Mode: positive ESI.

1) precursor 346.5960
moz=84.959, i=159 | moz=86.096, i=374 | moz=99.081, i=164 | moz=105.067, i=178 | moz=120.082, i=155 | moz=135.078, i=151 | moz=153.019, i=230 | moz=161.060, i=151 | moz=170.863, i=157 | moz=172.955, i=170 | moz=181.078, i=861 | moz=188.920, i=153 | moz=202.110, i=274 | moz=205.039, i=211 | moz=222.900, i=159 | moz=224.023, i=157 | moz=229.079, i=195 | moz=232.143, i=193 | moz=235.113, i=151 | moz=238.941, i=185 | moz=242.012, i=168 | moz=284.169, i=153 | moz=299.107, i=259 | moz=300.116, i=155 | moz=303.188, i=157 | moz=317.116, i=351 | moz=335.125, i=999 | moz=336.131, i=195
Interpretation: By mass alone: 99.081 C6H11O+, 86.096 C5H12N+. Possible markers: 86.096 (leucine or isoleucine immonium). Formula: undetermined. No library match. tR 199 s.

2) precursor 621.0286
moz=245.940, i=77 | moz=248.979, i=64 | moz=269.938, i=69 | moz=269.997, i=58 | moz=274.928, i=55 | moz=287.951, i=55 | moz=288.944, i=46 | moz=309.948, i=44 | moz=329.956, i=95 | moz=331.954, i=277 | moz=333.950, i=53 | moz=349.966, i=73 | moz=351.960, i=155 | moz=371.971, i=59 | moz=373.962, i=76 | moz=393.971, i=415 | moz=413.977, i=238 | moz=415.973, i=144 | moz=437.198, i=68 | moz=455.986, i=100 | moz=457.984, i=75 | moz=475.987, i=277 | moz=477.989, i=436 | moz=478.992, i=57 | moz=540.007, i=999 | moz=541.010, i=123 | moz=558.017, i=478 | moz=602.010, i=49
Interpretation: Reads as inorganic or metal-containing ion. Estimated probability 0.65. tR 332 s.

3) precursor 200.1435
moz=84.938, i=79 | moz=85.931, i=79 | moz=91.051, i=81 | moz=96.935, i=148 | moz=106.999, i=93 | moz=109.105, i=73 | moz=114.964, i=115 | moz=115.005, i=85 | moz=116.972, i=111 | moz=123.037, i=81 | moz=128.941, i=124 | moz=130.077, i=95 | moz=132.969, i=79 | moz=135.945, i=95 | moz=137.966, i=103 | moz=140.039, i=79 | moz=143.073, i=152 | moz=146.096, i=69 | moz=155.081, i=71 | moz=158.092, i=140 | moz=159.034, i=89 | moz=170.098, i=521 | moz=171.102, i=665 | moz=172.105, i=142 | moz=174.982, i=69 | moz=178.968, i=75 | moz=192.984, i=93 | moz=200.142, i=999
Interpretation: By mass alone: 171.102 C9H15O3+, 146.096 C10H12N+. Formula: undetermined. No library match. tR 176 s.

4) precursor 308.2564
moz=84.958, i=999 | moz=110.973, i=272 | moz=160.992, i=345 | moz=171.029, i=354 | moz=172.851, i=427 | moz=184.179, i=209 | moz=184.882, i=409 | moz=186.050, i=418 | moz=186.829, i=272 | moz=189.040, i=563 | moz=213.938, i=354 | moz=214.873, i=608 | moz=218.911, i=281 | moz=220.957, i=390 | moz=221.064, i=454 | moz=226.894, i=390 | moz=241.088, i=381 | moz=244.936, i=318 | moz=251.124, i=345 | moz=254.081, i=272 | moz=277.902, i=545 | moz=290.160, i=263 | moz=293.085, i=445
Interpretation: The ion is C17H35NNaO2+. This ion alone may not settle the call. Some main peaks are unassigned, so the spectrum may be mixed. tR 315 s.

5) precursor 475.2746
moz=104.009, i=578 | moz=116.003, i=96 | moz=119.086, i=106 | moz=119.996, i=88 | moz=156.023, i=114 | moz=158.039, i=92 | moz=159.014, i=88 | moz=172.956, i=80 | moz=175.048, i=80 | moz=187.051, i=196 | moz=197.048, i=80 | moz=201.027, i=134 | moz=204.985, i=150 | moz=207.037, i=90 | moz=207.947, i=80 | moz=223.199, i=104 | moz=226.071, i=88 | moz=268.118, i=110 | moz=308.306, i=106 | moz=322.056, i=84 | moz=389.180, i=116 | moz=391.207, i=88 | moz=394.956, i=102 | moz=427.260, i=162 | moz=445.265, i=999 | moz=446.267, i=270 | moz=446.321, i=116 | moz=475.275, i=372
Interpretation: Losses from the precursor: CH2O to 445.265. By mass alone: 119.086 C9H11+. Formula: undetermined. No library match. tR 378 s.

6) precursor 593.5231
moz=162.950, i=111 | moz=206.847, i=66 | moz=266.158, i=84 | moz=285.916, i=101 | moz=295.928, i=66 | moz=303.025, i=77 | moz=308.258, i=999, ann=C19H34NO2+ | moz=309.253, i=127, ann=C18H33N2O2+ | moz=322.039, i=71 | moz=322.801, i=86 | moz=334.018, i=112 | moz=344.848, i=66 | moz=351.176, i=109 | moz=372.993, i=101 | moz=386.871, i=82 | moz=387.804, i=105 | moz=410.822, i=66 | moz=427.753, i=77 | moz=439.092, i=66 | moz=445.871, i=64 | moz=446.047, i=58 | moz=453.951, i=86 | moz=464.836, i=66 | moz=466.206, i=62 | moz=476.815, i=64 | moz=478.998, i=60 | moz=539.235, i=73 | moz=568.984, i=94
Interpretation: Ion formula probably C34H70N2NaO4+. This ion alone may not settle the call. Estimated probability 0.85. tR 317 s.

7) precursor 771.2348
moz=84.080, i=35 | moz=85.028, i=93, ann=C4H5O2+ | moz=127.038, i=24 | moz=129.054, i=95, ann=C6H9O3+ | moz=129.102, i=29 | moz=147.065, i=123, ann=C6H11O4+ | moz=153.017, i=144 | moz=177.017, i=28 | moz=177.056, i=118 | moz=179.035, i=46, ann=C9H7O4+ | moz=195.026, i=104 | moz=199.107, i=45 | moz=219.029, i=31 | moz=245.046, i=43 | moz=263.056, i=32 | moz=264.055, i=24 | moz=301.072, i=452, ann=C16H13O6+ | moz=302.074, i=81 | moz=303.087, i=999, ann=C16H15O6+ | moz=304.090, i=174 | moz=315.091, i=57, ann=C10H19O11+ | moz=345.101, i=77 | moz=345.192, i=29 | moz=369.094, i=51 | moz=381.091, i=28 | moz=413.128, i=41, ann=C15H25O13+ | moz=449.152, i=67, ann=C15H29O15+ | moz=509.244, i=30
Interpretation: Tentatively COc1ccc(C2CC(=O)c3c(O)cc(OC4OC(COC5OC(C)C(O)C(=O)C5O)C(OC5OC(CO)C(O)C(O)C5O)C(O)C4O)cc3O2)cc1O or a related isomer (C34H42O20, [M+H]+). Class: Flavonoids. Estimated probability 0.50. tR 167 s.

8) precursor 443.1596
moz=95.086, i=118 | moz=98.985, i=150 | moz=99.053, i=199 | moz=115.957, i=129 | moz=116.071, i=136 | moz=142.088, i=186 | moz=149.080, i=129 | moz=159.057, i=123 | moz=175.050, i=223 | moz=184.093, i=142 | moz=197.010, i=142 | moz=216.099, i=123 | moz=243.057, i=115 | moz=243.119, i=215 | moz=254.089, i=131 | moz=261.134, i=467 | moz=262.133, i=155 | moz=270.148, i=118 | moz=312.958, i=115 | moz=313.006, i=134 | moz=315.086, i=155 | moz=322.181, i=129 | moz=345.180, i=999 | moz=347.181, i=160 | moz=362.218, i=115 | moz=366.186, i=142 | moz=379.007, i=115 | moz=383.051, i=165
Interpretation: By mass alone: 116.071 C5H10NO2+, 95.086 C7H11+. Formula: undetermined. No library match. tR 180 s.

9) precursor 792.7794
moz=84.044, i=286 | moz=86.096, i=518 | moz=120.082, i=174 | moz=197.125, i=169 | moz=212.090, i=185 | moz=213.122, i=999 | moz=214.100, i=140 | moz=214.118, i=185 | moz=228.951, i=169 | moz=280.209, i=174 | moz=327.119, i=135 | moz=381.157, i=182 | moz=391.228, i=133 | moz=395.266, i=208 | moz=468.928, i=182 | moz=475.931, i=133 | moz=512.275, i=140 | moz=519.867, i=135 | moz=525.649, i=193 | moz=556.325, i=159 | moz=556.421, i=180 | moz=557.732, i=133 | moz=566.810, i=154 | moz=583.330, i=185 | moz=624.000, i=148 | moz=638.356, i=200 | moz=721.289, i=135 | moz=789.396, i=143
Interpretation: By mass alone: 86.096 C5H12N+, 84.044 C4H6NO+. Possible markers: 86.096 (leucine or isoleucine immonium), 84.044 (glutamate or glutamine fragment). Formula: undetermined. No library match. tR 187 s.

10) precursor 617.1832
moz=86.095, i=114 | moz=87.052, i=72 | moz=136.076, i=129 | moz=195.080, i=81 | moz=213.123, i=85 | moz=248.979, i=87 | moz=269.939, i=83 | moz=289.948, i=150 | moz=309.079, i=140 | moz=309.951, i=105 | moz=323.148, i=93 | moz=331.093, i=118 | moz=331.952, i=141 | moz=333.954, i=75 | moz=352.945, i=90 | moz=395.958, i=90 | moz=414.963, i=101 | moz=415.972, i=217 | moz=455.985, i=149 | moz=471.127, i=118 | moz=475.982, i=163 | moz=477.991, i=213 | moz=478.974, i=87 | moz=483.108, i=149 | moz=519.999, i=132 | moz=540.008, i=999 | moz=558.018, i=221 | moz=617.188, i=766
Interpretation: Losses from the precursor: C6H10O4 to 471.127. By mass alone: 136.076 C8H10NO+. Formula: undetermined. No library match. tR 198 s.

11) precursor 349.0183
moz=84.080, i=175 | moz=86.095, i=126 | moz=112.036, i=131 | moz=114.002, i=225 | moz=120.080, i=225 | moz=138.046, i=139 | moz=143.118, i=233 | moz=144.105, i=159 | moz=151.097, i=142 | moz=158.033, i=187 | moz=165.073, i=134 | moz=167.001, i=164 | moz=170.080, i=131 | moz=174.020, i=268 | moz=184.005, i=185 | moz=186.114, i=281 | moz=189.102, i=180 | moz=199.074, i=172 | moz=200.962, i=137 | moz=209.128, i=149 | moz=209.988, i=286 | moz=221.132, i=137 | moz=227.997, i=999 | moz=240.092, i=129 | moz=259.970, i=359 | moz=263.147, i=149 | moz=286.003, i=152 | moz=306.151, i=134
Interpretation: By mass alone: 143.118 C7H15N2O+, 84.080 C5H10N+. Possible markers: 84.080 (lysine or pipecolate immonium). Formula: undetermined. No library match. tR 84 s.

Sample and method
Source given for the study: multiple bacteria species
Mass spectrometer: maXis
Study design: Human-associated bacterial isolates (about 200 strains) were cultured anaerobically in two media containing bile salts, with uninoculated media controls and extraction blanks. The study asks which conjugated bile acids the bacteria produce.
This injection: method: polar C18 reverse phase, positive ESI, maXis Q-ToF; material: bacterial culture; medium: fecal culture medium with bile salts; time: 72 h anaerobic incubation; strain: Bacteroides sp. 2_1_16; extract: methanol
Project: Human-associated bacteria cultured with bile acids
